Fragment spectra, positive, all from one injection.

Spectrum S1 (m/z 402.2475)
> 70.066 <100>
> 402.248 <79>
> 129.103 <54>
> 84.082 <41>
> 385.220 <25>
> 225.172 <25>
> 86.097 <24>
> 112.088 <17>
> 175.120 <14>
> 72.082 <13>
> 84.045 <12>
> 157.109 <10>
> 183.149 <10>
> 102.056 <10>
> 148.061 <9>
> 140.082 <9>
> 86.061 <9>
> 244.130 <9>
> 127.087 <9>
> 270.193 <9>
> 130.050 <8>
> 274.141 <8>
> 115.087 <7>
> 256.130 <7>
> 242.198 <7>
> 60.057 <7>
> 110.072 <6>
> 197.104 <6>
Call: Likely formula C16H31N7O5 ([M+H]+, ion C16H32N7O5+). This scan alone may not settle the call. (p = 0.89). Retention 45 s.
Peak formulas, by exact mass: m/z 402.248 precursor | m/z 385.220 C16H29N6O5+ | m/z 274.141 C11H20N3O5+ | m/z 270.193 C12H24N5O2+ | m/z 256.130 C11H18N3O4+ | m/z 244.130 C10H18N3O4+ | m/z 242.198 C11H24N5O+ | m/z 225.172 C11H21N4O+ | m/z 197.104 C8H13N4O2+ | m/z 183.149 C10H19N2O+ | m/z 175.120 C6H15N4O2+ | m/z 157.109 C6H13N4O+ | m/z 148.061 C5H10NO4+ | m/z 140.082 C6H10N3O+ | m/z 130.050 C5H8NO3+ | m/z 129.103 C6H13N2O+ | m/z 127.087 C6H11N2O+ | m/z 115.087 C5H11N2O+ | m/z 112.088 C5H10N3+ | m/z 110.072 C5H8N3+ | m/z 102.056 C4H8NO2+ | m/z 86.097 C5H12N+ | m/z 86.061 C4H8NO+ | m/z 84.082 C5H10N+ | m/z 84.045 C4H6NO+ | m/z 72.082 C4H10N+ | m/z 70.066 C4H8N+

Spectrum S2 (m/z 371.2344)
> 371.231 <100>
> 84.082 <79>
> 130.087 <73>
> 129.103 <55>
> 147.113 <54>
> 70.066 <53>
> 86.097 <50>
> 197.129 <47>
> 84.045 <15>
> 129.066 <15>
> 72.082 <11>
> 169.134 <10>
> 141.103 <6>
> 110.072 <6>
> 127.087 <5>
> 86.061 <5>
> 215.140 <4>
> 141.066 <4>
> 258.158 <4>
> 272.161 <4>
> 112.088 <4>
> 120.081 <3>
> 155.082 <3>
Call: Formula candidates: C22H31N2O3+, score 0.78. Top candidate: [M+H]+ of C22H30N2O3. Assuming C22H31N2O3+: main product ions: 215.140 C10H19N2O3+, 197.129 C10H17N2O2+, 169.134 C9H17N2O+, 147.113 C6H15N2O2+, 141.103 C7H13N2O+, 141.066 C6H9N2O2+, 130.087 C6H12NO2+, 129.103 C6H13N2O+, 129.066 C5H9N2O2+, 127.087 C6H11N2O+, 120.081 C8H10N+, 86.097 C5H12N+, 86.061 C4H8NO+, 84.082 C5H10N+, 84.045 C4H6NO+, 72.082 C4H10N+, 70.066 C4H8N+. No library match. Retention 72 s.

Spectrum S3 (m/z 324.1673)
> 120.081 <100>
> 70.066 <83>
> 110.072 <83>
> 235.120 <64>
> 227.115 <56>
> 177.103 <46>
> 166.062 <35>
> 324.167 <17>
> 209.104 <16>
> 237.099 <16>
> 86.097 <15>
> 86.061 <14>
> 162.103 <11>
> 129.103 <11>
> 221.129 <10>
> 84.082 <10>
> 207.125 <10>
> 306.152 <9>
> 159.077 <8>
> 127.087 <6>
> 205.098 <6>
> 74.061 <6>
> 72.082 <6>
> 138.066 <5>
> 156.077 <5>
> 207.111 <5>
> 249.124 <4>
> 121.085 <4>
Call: Likely CC(NC(=O)C(Cc1cnc[nH]1)NC(=O)C1CCCN1)C(=O)O or a close isomer (C14H21N5O4, [M+H]+). (p = 0.74). Retention 78 s.
Peak formulas, by exact mass: m/z 324.167 precursor | m/z 249.124 C13H17N2O3+ | m/z 237.099 C10H13N4O3+ | m/z 235.120 C11H15N4O2+ | m/z 227.115 C9H15N4O3+ | m/z 221.129 C12H17N2O2+ | m/z 209.104 C9H13N4O2+ | m/z 207.125 C10H15N4O+ | m/z 205.098 C11H13N2O2+ | m/z 177.103 C10H13N2O+ | m/z 166.062 C7H8N3O2+ | m/z 162.103 C9H12N3+ | m/z 159.077 C6H11N2O3+ | m/z 156.077 C6H10N3O2+ | m/z 138.066 C6H8N3O+ | m/z 129.103 C6H13N2O+ | m/z 127.087 C6H11N2O+ | m/z 120.081 C8H10N+ | m/z 110.072 C5H8N3+ | m/z 86.097 C5H12N+ | m/z 86.061 C4H8NO+ | m/z 84.082 C5H10N+ | m/z 74.061 C3H8NO+ | m/z 72.082 C4H10N+ | m/z 70.066 C4H8N+
Chance of each structure for C14H21N5O4 [M+H]+: CC(NC(=O)C(Cc1cnc[nH]1)NC(=O)C1CCCN1)C(=O)O (0.74) | something else (0.26)

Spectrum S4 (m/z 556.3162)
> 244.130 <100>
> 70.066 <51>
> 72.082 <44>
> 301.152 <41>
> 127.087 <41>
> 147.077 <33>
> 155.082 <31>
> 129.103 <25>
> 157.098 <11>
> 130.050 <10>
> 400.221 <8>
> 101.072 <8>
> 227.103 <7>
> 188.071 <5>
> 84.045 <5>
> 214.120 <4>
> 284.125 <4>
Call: Low-mass fragments fit 157.098 C7H13N2O2+, 155.082 C7H11N2O2+, 147.077 C5H11N2O3+, 130.050 C5H8NO3+, 129.103 C6H13N2O+, 127.087 C6H11N2O+, 101.072 C4H9N2O+. Formula: undetermined. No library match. Retention 97 s.

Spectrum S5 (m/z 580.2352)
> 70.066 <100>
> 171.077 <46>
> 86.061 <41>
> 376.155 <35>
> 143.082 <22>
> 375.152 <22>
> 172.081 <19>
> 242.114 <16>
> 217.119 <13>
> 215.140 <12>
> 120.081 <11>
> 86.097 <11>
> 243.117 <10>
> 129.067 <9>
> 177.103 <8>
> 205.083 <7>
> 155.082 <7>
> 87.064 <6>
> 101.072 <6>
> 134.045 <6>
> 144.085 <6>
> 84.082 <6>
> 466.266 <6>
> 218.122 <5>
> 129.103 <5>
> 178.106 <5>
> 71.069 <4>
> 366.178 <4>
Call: Low-mass fragments fit 171.077 C7H11N2O3+, 155.082 C7H11N2O2+, 143.082 C6H11N2O2+, 129.103 C6H13N2O+, 129.067 C5H9N2O2+, 120.081 C8H10N+, 101.072 C4H9N2O+, 86.097 C5H12N+, 86.061 C4H8NO+, 84.082 C5H10N+, 70.066 C4H8N+. Commonly read as 70.066 (proline immonium), though other structures fit. Formula: undetermined. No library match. Retention 154 s.

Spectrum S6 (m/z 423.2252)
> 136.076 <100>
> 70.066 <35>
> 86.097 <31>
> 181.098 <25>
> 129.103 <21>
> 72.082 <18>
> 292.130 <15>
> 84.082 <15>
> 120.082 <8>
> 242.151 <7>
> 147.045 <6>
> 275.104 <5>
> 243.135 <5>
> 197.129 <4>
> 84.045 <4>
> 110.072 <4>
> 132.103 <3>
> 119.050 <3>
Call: [M+H]+ of C20H30N4O6; a weak lead is Tyr-Gln-Leu, CC(C)CC(NC(=O)C(CCC(N)=O)NC(=O)C(N)Cc1ccc(O)cc1)C(=O)O or something close to it. (p = 0.52). Retention 227 s.
Peak formulas, by exact mass: m/z 292.130 C14H18N3O4+ | m/z 275.104 C14H15N2O4+ | m/z 243.135 C11H19N2O4+ | m/z 242.151 C11H20N3O3+ | m/z 197.129 C10H17N2O2+ | m/z 181.098 C9H13N2O2+ | m/z 147.045 C9H7O2+ | m/z 136.076 C8H10NO+ | m/z 129.103 C6H13N2O+ | m/z 120.082 C8H10N+ | m/z 86.097 C5H12N+ | m/z 84.082 C5H10N+ | m/z 72.082 C4H10N+ | m/z 70.066 C4H8N+
Chance of each structure for C20H30N4O6 [M+H]+: Tyr-Gln-Leu, CC(C)CC(NC(=O)C(CCC(N)=O)NC(=O)C(N)Cc1ccc(O)cc1)C(=O)O (0.33) | Tyr-Gln-Ile, CCC(C)C(NC(=O)C(CCC(N)=O)NC(=O)C(N)Cc1ccc(O)cc1)C(=O)O (0.11) | something else (0.56)

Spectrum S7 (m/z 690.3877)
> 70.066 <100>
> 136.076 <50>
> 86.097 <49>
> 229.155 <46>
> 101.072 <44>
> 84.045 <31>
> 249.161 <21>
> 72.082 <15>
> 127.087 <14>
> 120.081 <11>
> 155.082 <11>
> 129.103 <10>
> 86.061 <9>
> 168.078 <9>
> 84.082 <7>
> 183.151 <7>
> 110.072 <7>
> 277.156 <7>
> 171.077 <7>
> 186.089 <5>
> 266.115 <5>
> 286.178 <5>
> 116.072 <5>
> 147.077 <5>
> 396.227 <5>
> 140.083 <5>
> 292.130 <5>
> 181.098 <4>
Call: Low-mass fragments fit 171.077 C7H11N2O3+, 155.082 C7H11N2O2+, 136.076 C8H10NO+, 129.103 C6H13N2O+, 127.087 C6H11N2O+, 120.081 C8H10N+, 116.072 C5H10NO2+, 101.072 C4H9N2O+, 86.097 C5H12N+, 86.061 C4H8NO+, 84.045 C4H6NO+. Commonly read as 136.076 (tyrosine immonium), 86.097 (leucine or isoleucine immonium), 84.045 (glutamate or glutamine fragment), though other structures fit. Formula: undetermined. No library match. Retention 278 s.

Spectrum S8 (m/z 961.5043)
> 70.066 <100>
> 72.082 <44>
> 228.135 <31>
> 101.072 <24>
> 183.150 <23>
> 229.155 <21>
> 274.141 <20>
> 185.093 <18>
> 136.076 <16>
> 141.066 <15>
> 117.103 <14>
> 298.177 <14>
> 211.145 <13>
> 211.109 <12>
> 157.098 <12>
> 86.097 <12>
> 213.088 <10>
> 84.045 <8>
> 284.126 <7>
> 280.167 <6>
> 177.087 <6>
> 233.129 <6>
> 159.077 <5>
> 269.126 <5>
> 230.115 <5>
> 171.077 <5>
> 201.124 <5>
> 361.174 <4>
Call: Low-mass fragments fit 159.077 C6H11N2O3+, 157.098 C7H13N2O2+, 141.066 C6H9N2O2+, 136.076 C8H10NO+, 117.103 C5H13N2O+, 101.072 C4H9N2O+, 86.097 C5H12N+, 84.045 C4H6NO+, 72.082 C4H10N+, 70.066 C4H8N+. Commonly read as 136.076 (tyrosine immonium), 70.066 (proline immonium), though other structures fit. Formula: undetermined. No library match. Retention 279 s.

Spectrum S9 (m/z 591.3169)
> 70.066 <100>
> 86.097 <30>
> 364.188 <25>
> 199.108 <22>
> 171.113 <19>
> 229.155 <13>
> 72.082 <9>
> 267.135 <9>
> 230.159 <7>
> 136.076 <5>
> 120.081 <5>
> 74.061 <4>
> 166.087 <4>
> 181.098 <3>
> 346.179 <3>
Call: Low-mass fragments fit 171.113 C8H15N2O2+, 86.097 C5H12N+. Commonly read as 86.097 (leucine or isoleucine immonium), though other structures fit. Formula: undetermined. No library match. Retention 309 s.

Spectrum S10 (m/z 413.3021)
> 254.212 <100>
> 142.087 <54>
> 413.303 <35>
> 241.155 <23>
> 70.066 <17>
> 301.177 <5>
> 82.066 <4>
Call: Formula candidates: C22H41N2O5+, score 0.86. Top candidate: [M+H]+ of C22H40N2O5. Assuming C22H41N2O5+: peaks explained: 301.177 C14H25N2O5+, 254.212 C15H28NO2+, 241.155 C12H21N2O3+, 142.087 C7H12NO2+, 82.066 C5H8N+, 70.066 C4H8N+. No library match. Retention 495 s.

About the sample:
Mass spectrometer: Q Exactive
Extract: methanol-water 1:1
Method: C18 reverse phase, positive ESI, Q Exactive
Time: 6 h
Treatment: chemical mixture added
Run type: medium control
Project: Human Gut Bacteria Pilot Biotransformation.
